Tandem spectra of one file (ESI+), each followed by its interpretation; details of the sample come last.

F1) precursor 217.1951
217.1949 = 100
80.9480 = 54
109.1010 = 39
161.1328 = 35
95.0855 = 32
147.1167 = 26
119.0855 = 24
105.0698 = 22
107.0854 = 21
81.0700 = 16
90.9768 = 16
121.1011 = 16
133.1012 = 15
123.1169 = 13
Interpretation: Ion formula C16H25+; adduct and structure open. tR 8.6 min.

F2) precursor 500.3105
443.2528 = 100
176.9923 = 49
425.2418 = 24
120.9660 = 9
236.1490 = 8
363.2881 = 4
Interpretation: Probably LPE O-19:2, C24H48NO6P, as [M+Na]+. This ion alone may not settle the call. tR 6.7 min.

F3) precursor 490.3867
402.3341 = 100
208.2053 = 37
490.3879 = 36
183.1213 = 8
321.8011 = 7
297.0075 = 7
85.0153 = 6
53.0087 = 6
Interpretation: Ion formula probably C28H53NNaO4+. This ion alone may not settle the call. tR 8.9 min.

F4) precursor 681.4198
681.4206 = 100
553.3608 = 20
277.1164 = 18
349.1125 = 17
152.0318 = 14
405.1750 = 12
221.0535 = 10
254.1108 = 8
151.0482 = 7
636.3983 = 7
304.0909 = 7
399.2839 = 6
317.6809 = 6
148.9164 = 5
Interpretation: C36H58N4NaO7+; most likely C36H58N4O7 as [M+Na]+. No structure assigned. A better scan would help confirm this. tR 6.9 min.
Ranked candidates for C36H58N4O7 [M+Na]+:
  Fusaristatin A, C=C1NC(=O)C(C)C(CCC(C)C(=O)C=CC(C)=CCCC(C)CCCCCC)OC(=O)C(CCC(N)=O)NC(=O)C(C)CNC1=O: 0.41
  other: 0.59

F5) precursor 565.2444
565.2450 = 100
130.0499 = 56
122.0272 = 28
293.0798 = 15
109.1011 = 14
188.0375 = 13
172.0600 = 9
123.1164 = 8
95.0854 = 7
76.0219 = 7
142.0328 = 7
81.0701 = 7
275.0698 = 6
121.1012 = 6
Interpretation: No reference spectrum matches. No formula scored well. Low-mass fragments fit 130.0499 C5H8NO3+, 123.1164 C9H15+, 109.1011 C8H13+. tR 6.9 min.

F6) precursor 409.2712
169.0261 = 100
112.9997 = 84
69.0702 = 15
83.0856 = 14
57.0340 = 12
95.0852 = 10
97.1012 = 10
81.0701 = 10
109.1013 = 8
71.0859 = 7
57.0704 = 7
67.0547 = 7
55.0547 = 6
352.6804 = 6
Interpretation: C20H42O6P+; most likely C20H41O6P as [M+H]+. No structure assigned. tR 7.6 min.
Ranked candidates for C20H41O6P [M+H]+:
  CCCCCCCCCCCCCCCC1OCC(COP(=O)(O)OC)O1 (in silico): 0.19
  other: 0.81

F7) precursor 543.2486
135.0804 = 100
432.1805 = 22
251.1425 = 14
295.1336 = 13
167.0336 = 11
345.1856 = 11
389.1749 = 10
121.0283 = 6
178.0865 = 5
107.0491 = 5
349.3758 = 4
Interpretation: C32H35N2O6+; most likely C32H31NO6 as [M+NH4]+. No structure assigned. tR 6.7 min.
Ranked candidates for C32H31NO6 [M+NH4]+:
  CC(C)(c1ccc(O)cc1)c1ccc(OC(=O)Oc2ccc(C(C)(C)c3ccc(OC(N)=O)cc3)cc2)cc1 (in silico): 0.17
  other: 0.83

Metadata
Source given for the study: environmental samples
Instrument: Q Exactive
Sample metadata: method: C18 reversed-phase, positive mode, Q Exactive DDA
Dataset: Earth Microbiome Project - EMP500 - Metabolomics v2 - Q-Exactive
